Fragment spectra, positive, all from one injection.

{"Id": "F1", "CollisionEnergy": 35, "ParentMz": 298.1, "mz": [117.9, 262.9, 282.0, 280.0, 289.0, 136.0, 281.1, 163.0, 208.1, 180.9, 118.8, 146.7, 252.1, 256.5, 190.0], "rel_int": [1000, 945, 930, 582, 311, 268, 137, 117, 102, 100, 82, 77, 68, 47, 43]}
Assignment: Ion formula probably C11H24NO8+. The call may need more than this one scan. Retention 1006 s.

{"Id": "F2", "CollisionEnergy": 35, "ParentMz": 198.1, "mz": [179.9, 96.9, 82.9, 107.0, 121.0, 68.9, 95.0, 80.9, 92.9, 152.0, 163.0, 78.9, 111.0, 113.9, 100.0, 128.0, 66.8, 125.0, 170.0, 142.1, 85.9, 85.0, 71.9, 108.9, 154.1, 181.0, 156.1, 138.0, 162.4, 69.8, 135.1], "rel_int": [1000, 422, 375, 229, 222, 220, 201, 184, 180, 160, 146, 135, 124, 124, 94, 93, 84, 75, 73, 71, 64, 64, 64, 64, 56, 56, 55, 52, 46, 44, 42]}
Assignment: Ion formula probably C6H16NO6+. The call may need more than this one scan. Retention 1119 s.

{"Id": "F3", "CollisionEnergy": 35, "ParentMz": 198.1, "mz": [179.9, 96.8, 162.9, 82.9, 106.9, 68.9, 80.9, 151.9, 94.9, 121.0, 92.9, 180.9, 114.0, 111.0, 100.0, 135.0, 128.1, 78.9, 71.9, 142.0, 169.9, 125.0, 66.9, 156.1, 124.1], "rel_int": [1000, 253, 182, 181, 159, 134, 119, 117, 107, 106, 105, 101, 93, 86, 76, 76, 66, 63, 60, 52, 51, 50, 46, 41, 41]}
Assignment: Ion formula probably C6H16NO6+. The call may need more than this one scan. Retention 964 s.

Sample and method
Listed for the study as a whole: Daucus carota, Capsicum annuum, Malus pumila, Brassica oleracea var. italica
Instrument: LTQ-FT (Thermo Fisher Scientific)
Sample metadata: tissue: shoot; organism: Brassica rapa var. pekinensis; isolate: KDRI2022_SE62_KP005
Project: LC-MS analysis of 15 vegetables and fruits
